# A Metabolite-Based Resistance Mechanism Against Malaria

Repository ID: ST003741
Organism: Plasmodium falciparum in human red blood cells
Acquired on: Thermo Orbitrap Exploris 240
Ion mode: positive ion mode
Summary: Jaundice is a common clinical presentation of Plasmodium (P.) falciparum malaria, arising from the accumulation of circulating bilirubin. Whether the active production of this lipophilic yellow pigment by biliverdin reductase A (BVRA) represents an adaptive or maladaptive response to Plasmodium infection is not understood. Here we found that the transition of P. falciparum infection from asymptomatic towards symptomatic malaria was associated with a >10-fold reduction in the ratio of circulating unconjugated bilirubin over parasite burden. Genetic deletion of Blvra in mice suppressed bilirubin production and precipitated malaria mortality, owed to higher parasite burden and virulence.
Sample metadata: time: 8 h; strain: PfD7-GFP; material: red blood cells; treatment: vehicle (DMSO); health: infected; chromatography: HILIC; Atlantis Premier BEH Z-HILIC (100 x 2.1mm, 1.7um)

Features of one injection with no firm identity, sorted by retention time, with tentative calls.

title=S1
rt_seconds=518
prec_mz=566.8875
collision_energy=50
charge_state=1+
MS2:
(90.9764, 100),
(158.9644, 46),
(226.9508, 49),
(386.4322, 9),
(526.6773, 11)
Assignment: Reads as inorganic or metal-containing ion. (p = 0.80)

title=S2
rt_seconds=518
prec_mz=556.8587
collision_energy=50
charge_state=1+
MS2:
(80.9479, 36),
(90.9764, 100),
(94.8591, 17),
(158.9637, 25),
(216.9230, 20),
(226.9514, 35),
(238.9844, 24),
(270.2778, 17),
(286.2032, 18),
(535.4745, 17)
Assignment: Reads as inorganic or metal-containing ion. (p = 0.80)

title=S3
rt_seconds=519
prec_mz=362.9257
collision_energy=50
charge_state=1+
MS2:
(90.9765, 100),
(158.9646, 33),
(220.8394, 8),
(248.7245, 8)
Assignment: Reads as inorganic or metal-containing ion. (p = 0.65)

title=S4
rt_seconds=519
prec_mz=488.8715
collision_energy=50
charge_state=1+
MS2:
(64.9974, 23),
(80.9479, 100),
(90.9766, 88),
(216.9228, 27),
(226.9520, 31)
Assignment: Reads as inorganic or metal-containing ion. (p = 0.80)

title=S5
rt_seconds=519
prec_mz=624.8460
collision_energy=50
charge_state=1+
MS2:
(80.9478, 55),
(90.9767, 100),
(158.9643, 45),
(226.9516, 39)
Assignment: Reads as inorganic or metal-containing ion. (p = 0.80)

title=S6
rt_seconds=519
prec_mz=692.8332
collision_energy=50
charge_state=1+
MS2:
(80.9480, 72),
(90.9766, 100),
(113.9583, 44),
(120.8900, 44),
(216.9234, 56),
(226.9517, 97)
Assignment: Reads as inorganic or metal-containing ion. (p = 0.80)

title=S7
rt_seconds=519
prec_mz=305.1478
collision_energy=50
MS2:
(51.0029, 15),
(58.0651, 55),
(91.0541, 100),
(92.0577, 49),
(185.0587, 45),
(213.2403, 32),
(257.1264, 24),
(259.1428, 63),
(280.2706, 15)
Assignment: Neutral losses: CH2O2 to 259.1428. Fragments with one fitting formula: 91.0541 C7H7+, 58.0651 C3H8N+. No formula scored well. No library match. The spectrum may be mixed.

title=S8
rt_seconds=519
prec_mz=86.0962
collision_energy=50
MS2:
(44.0494, 30) (C2H6N+ (loss of C3H6)),
(58.0649, 22) (C3H8N+ (loss of C2H4)),
(69.0334, 31),
(69.0699, 29) (C5H9+ (loss of NH3)),
(86.0962, 100) (precursor)
Assignment: Composition C5H12N+; not identified further. Possibly formed in the source. (p = 0.99)

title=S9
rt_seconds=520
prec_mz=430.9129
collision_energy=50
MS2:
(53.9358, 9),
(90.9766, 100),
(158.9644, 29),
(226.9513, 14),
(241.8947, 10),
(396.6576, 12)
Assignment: Likely salt cluster ion: C6H6O12Na7+. (p = 0.84)

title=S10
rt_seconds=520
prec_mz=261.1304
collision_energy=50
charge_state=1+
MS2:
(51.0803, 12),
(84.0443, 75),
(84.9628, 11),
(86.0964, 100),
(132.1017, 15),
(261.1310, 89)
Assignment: Fragments with one fitting formula: 132.1017 C6H14NO2+, 86.0964 C5H12N+, 84.0443 C4H6NO+. No formula scored well. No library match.

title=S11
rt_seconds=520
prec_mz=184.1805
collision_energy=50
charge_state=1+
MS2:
(56.9402, 33),
(67.9188, 38),
(72.0807, 65) (C4H10N+),
(96.0807, 45) (C6H10N+ (loss of C4H12N2)),
(113.1074, 100) (C6H13N2+ (loss of C4H9N))
Assignment: Likely formula C10H21N3 ([M+H]+, ion C10H22N3+). (p = 0.82).
Chance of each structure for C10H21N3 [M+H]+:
  N'-(3,4,5,6-tetrahydro-2H-azepin-7-yl)butane-1,4-diamine, NCCCCNC1=NCCCCC1: 0.10
  none of these: 0.90

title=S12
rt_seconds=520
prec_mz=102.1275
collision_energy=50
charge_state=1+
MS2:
(46.0651, 13) (C2H8N+ (loss of C4H8)),
(58.0651, 10) (C3H8N+ (loss of C3H8)),
(74.0965, 9) (C4H12N+ (loss of C2H4)),
(102.1275, 100) (precursor)
Assignment: Likely Triethylamine, CCN(CC)CC (C6H15N, [M+H]+). (p = 0.71).
Chance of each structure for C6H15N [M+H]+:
  Triethylamine, CCN(CC)CC: 0.71
  none of these: 0.29

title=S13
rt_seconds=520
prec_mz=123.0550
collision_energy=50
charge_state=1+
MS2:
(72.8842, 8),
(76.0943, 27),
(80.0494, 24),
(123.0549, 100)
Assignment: Best ion formula, uncertain: C6H7N2O+.

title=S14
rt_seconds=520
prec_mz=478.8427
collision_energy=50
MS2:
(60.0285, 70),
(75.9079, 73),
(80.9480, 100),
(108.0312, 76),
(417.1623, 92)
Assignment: Reads as inorganic or metal-containing ion. This scan alone may not settle the call. (p = 0.78)

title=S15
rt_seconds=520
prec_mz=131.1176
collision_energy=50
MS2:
(85.0841, 12),
(88.0757, 15) (C4H10NO+ (loss of C2H5N)),
(131.1179, 100) (precursor)
Assignment: Likely formula C6H14N2O ([M+H]+, ion C6H15N2O+). This scan alone may not settle the call. (p = 0.70)

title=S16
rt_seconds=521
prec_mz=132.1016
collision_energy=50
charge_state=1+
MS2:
(44.0495, 15) (C2H6N+ (loss of C4H8O2)),
(69.0699, 9) (C5H9+ (loss of CH5NO2)),
(86.0963, 100) (C5H12N+ (loss of CH2O2)),
(95.0456, 3),
(132.1012, 5) (precursor)
Assignment: Likely Leucine, CC(C)CC(N)C(=O)O or a close isomer (C6H13NO2, [M+H]+). Likely class: Carboxylic acids and derivatives. (p = 0.82).
Chance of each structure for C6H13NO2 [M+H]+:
  Leucine, CC(C)CC(N)C(=O)O: 0.82
  none of these: 0.18

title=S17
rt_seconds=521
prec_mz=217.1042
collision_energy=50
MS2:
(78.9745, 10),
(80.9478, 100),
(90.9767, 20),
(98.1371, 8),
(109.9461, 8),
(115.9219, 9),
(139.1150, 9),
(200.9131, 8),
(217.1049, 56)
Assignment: Reads as inorganic or metal-containing ion. This scan alone may not settle the call. (p = 0.78) The spectrum may be mixed.

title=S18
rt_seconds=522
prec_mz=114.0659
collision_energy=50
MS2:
(43.0177, 8) (C2H3O+ (loss of C2H5N3)),
(44.0494, 100) (C2H6N+ (loss of C2H2N2O)),
(58.0650, 9) (C3H8N+ (loss of CN2O)),
(70.0649, 7),
(72.0807, 37),
(86.0599, 11),
(86.0711, 8) (C3H8N3+ (loss of CO)),
(114.0658, 98) (precursor)
Assignment: Likely Creatinine, CN1CC(=O)NC1=N (C4H7N3O, [M+H]+). (p = 0.87).
Chance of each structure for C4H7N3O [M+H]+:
  Creatinine, CN1CC(=O)NC1=N: 0.87
  none of these: 0.13

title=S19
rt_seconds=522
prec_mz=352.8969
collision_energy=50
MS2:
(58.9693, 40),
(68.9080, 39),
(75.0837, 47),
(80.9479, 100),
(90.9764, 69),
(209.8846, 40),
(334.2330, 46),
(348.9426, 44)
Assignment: Reads as inorganic or metal-containing ion. (p = 0.65)

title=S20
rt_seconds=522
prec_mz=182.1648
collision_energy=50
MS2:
(52.9756, 24),
(95.0459, 23),
(97.0757, 35) (C5H9N2+ (loss of C5H11N)),
(111.0918, 35) (C6H11N2+ (loss of C4H9N)),
(139.1232, 100) (C8H15N2+ (loss of C2H5N))
Assignment: Likely formula C10H19N3 ([M+H]+, ion C10H20N3+). (p = 0.80)

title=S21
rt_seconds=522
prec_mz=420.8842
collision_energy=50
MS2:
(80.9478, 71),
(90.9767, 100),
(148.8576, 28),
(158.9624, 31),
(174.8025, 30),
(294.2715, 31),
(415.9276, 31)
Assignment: Reads as inorganic or metal-containing ion. (p = 0.80)

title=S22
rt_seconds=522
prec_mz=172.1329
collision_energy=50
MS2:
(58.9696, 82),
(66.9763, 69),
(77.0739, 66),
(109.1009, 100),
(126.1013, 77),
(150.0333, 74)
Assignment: Best ion formula, uncertain: C9H18NO2+. Some main peaks are unassigned, so the spectrum may be mixed.

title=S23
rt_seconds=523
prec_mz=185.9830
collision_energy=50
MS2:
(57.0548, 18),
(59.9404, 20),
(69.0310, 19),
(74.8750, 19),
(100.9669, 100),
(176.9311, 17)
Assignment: Reads as inorganic or metal-containing ion. (p = 0.65)

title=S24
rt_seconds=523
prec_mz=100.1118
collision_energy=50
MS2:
(55.0543, 29) (C4H7+ (loss of C2H7N)),
(72.0809, 11) (C4H10N+ (loss of C2H4)),
(83.0855, 11) (C6H11+ (loss of NH3)),
(100.1117, 100) (precursor)
Assignment: Likely formula C6H13N ([M+H]+, ion C6H14N+). Likely class: Organonitrogen compounds. (p = 0.88).
Chance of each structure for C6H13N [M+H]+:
  Cyclohexylamine, NC1CCCCC1: 0.12
  2,2,3,3-tetramethylaziridine, CC1(C)NC1(C)C: 0.04
  none of these: 0.84

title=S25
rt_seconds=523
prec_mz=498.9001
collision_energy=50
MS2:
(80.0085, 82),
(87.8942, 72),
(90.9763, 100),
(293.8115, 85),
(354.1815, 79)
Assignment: Reads as inorganic or metal-containing ion. (p = 0.65)

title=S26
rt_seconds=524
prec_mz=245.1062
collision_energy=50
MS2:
(58.0649, 18) (C3H8N+),
(85.8684, 17),
(102.9541, 16),
(113.1073, 22) (C6H13N2+),
(184.0892, 100) (C8H14N3S+ (loss of CH3NO2)),
(190.2163, 15)
Assignment: Composition C9H17N4O2S+; not identified further. This scan alone may not settle the call. (p = 0.93)

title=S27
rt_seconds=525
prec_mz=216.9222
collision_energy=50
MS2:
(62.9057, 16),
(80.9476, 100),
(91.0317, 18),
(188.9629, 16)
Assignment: Reads as inorganic or metal-containing ion. (p = 0.65) The spectrum may be mixed.

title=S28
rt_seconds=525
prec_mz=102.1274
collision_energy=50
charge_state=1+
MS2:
(46.0650, 7) (C2H8N+ (loss of C4H8)),
(55.9432, 4),
(57.0699, 5) (C4H9+ (loss of C2H7N)),
(58.0651, 10) (C3H8N+ (loss of C3H8)),
(74.0966, 14) (C4H12N+ (loss of C2H4)),
(102.1275, 100) (precursor)
Assignment: Tentatively Triethylamine, CCN(CC)CC (C6H15N, [M+H]+). (p = 0.51).
Chance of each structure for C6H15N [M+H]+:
  Triethylamine, CCN(CC)CC: 0.51
  hexylamine, CCCCCCN: 0.10
  none of these: 0.39

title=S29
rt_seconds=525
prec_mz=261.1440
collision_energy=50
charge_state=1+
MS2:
(84.0444, 51) (C4H6NO+),
(86.0965, 100) (C5H12N+),
(87.0996, 37),
(232.2641, 28)
Assignment: Likely formula C11H20N2O5 ([M+H]+, ion C11H21N2O5+). (p = 0.91).
Chance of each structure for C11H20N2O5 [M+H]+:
  gamma-Glu-Ile, CCC(C)C(NC(=O)CCC(N)C(=O)O)C(=O)O: 0.08
  Glu-Leu, CC(C)CC(NC(=O)C(N)CCC(=O)O)C(=O)O: 0.04
  Isoleucylglutamate, CCC(C)C(N)C(=O)NC(CCC(=O)O)C(=O)O: 0.04
  gamma-Glutamylleucine, CC(C)CC(NC(=O)CCC(N)C(=O)O)C(=O)O: 0.04
  none of these: 0.80
